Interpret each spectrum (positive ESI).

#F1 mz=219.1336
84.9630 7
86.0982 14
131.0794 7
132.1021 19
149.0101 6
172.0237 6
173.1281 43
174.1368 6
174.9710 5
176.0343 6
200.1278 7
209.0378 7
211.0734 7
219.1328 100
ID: Likely formula C9H18N2O4 ([M+H]+, ion C9H19N2O4+). Elutes at 0.8 min.

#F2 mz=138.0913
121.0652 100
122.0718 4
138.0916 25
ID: Composition C8H12NO+; not identified further. This scan alone may not settle the call. Elutes at 0.6 min.
Peak formulas, by exact mass: m/z 121.0652 C8H9O+ (loss of NH3); m/z 138.0916 C8H12NO+ precursor

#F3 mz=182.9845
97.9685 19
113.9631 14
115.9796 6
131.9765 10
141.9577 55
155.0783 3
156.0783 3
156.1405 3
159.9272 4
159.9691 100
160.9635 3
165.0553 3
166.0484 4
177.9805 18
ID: Reads as inorganic or metal-containing ion. Elutes at 0.8 min.

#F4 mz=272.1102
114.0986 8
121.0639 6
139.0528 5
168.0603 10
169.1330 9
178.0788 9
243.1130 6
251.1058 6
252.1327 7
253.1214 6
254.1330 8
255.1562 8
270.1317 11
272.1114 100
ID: Composition C10H19NNaO6+; not identified further. This ion alone may not settle the call. Elutes at 0.7 min.

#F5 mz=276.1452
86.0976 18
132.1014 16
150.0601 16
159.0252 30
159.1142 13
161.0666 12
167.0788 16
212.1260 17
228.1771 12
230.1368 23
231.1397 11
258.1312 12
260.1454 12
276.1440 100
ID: Tentative composition C12H22NO6+. This scan alone may not settle the call. Elutes at 0.8 min.

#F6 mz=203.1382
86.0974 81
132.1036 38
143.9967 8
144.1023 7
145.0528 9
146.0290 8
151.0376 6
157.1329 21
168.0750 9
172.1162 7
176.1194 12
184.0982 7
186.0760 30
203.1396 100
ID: Likely formula C9H18N2O3 ([M+H]+, ion C9H19N2O3+). Elutes at 0.7 min.

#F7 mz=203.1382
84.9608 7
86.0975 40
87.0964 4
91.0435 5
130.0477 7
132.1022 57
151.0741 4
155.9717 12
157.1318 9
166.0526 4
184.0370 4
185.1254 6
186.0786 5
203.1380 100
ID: Likely formula C9H18N2O3 ([M+H]+, ion C9H19N2O3+). Elutes at 0.9 min.

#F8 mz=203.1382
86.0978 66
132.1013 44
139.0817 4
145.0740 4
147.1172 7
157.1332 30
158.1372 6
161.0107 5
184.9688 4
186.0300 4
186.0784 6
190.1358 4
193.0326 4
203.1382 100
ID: Likely formula C9H18N2O3 ([M+H]+, ion C9H19N2O3+). Likely class: Carboxylic acids and derivatives. Elutes at 0.8 min.
Structure candidates for C9H18N2O3 [M+H]+, most likely first: Ala-Leu, CC(C)CC(NC(=O)C(C)N)C(=O)O 35%; Ala-Ile, CCC(C)C(NC(=O)C(C)N)C(=O)O 22%; H-Beta-Ala-Leu-OH, CC(C)CC(NC(=O)CCN)C(=O)O 5%; other 38%
Peak formulas, by exact mass: m/z 132.1013 C6H14NO2+ (loss of C3H5NO); m/z 157.1332 C8H17N2O+ (loss of CH2O2); m/z 203.1382 C9H19N2O3+ precursor

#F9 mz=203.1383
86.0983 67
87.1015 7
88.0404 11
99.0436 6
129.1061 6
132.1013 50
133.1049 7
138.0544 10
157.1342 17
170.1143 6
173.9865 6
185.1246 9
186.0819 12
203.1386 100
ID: Likely formula C9H18N2O3 ([M+H]+, ion C9H19N2O3+). Elutes at 0.8 min.

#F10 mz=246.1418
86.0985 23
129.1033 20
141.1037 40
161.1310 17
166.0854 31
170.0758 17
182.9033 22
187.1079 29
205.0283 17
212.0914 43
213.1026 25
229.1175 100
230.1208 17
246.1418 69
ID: No annotation. Elutes at 0.8 min.

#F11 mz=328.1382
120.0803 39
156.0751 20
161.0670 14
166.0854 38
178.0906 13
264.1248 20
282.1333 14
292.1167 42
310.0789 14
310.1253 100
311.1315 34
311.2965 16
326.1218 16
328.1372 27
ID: Tentative composition C15H22NO7+. Elutes at 0.8 min.

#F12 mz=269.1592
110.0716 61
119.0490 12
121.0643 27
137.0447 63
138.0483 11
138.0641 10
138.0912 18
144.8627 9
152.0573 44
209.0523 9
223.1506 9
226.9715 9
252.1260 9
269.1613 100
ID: Tentative composition C12H21N4O3+. This scan alone may not settle the call. Elutes at 0.6 min.

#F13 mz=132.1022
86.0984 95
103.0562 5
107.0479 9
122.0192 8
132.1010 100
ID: Tentative composition C6H14NO2+. Elutes at 0.9 min.

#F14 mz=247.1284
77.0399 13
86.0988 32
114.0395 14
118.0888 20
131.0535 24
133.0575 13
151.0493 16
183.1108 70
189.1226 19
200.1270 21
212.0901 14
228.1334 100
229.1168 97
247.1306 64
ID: Tentative composition C10H19N2O5+. This scan alone may not settle the call. Elutes at 0.5 min.

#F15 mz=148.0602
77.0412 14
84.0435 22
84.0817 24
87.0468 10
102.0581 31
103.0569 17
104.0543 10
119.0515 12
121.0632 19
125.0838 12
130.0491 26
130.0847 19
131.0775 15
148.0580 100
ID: Losses from the precursor: H2O to 130.0491, CH2O2 + H2O to 84.0435. Small ions: 130.0491 C5H8NO3+, 84.0435 C4H6NO+. Commonly read as 84.0435 (glutamate or glutamine fragment), though other structures fit. Elutes at 0.6 min.

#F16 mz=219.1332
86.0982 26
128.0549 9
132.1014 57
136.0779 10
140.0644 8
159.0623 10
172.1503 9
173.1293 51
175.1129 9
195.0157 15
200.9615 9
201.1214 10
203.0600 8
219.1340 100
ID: Likely formula C9H18N2O4 ([M+H]+, ion C9H19N2O4+). Elutes at 0.9 min.

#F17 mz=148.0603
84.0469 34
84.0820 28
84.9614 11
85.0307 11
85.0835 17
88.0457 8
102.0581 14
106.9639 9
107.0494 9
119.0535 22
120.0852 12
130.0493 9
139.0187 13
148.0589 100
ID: Losses from the precursor: H2O to 130.0493. Small ions: 130.0493 C5H8NO3+. Elutes at 0.5 min.

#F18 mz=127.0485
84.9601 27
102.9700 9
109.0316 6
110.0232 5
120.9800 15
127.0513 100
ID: Reads as inorganic or metal-containing ion. This scan alone may not settle the call. Elutes at 0.6 min.

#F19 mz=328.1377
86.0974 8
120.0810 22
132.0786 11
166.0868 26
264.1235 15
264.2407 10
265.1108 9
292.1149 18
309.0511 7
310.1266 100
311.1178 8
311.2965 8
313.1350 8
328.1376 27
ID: Tentative composition C15H22NO7+. Elutes at 0.8 min.

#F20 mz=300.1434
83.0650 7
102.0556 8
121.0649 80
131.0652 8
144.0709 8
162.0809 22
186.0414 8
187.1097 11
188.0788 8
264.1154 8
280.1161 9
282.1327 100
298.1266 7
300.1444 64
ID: Tentative composition C14H22NO6+. Elutes at 0.8 min.
Peak formulas, by exact mass: m/z 102.0556 C4H8NO2+; m/z 121.0649 C8H9O+; m/z 282.1327 C14H20NO5+ (loss of H2O); m/z 300.1444 C14H22NO6+ precursor

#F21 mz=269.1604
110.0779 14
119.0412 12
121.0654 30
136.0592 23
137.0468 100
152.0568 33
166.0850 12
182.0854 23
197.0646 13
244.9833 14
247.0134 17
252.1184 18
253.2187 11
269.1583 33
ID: Tentative composition C12H21N4O3+. This scan alone may not settle the call. Elutes at 0.7 min.

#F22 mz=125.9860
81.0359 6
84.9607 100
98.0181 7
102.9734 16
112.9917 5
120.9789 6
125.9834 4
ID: Likely calcium adduct ion: CaC3H4NO2+. Elutes at 0.8 min.

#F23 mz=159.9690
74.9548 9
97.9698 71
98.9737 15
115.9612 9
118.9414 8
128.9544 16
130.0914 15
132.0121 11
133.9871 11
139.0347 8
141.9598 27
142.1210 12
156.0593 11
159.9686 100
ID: Reads as inorganic or metal-containing ion. Elutes at 0.8 min.

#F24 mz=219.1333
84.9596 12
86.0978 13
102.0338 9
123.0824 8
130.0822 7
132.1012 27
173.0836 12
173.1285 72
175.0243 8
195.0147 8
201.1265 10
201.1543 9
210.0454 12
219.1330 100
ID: Tentatively Serylleucine, CC(C)CC(NC(=O)C(N)CO)C(=O)O or a related isomer (C9H18N2O4, [M+H]+). Likely class: Carboxylic acids and derivatives. Elutes at 0.9 min.
Structure candidates for C9H18N2O4 [M+H]+, most likely first: Serylleucine, CC(C)CC(NC(=O)C(N)CO)C(=O)O 32%; CC(C)CC(NC(=O)C(O)CN)C(=O)O 4%; other 64%
Peak formulas, by exact mass: m/z 102.0338 C7H4N+; m/z 132.1012 C6H14NO2+ (loss of C3H5NO2); m/z 173.1285 C8H17N2O2+ (loss of CH2O2); m/z 219.1330 C9H19N2O4+ precursor

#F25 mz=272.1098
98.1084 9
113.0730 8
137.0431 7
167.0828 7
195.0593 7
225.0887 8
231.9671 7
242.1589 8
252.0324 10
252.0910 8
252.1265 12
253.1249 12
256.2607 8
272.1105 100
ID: Composition C10H19NNaO6+; not identified further. This ion alone may not settle the call. Elutes at 0.9 min.

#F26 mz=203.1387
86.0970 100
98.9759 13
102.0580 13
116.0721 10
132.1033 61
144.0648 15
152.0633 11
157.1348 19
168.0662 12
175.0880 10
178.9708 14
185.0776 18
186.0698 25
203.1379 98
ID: Likely formula C9H18N2O3 ([M+H]+, ion C9H19N2O3+). Elutes at 0.7 min.

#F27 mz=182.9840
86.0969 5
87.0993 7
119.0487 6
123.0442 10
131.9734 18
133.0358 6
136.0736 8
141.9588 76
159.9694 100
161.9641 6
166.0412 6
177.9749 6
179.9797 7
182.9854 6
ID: Reads as inorganic or metal-containing ion. Elutes at 0.9 min.

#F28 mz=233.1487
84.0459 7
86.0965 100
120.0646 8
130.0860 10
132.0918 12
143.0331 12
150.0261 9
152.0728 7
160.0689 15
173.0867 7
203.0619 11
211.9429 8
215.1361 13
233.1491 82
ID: Likely formula C10H20N2O4 ([M+H]+, ion C10H21N2O4+). Likely class: Carboxylic acids and derivatives. Elutes at 0.7 min.
Structure candidates for C10H20N2O4 [M+H]+, most likely first: Ile-Thr, CCC(C)C(N)C(=O)NC(C(=O)O)C(C)O 11%; other 89%
Peak formulas, by exact mass: m/z 86.0965 C5H12N+; m/z 120.0646 C4H10NO3+; m/z 130.0860 C6H12NO2+; m/z 233.1491 C10H21N2O4+ precursor

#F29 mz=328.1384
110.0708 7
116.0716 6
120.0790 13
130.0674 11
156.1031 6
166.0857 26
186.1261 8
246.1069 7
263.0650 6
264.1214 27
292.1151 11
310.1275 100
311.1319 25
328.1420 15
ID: Likely formula C15H21NO7 ([M+H]+, ion C15H22NO7+). Elutes at 0.8 min.
Peak formulas, by exact mass: m/z 116.0716 C5H10NO2+; m/z 166.0857 C9H12NO2+; m/z 310.1275 C15H20NO6+ (loss of H2O); m/z 328.1420 C15H22NO7+ precursor

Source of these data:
Organism: Mus musculus
Mass spectrometer: maXis
Extract: ethanol-water (9:1)
Genotype: Iga knockout
Method: reverse phase C18, ESI positive, maXis Impact HD
Strain: C57Bl/6
Health: T1d, NASH driven HCC, no IgA
Treatment: high-fat diet
Material: feces
Antibiotics: none
Time: 6 months
Project: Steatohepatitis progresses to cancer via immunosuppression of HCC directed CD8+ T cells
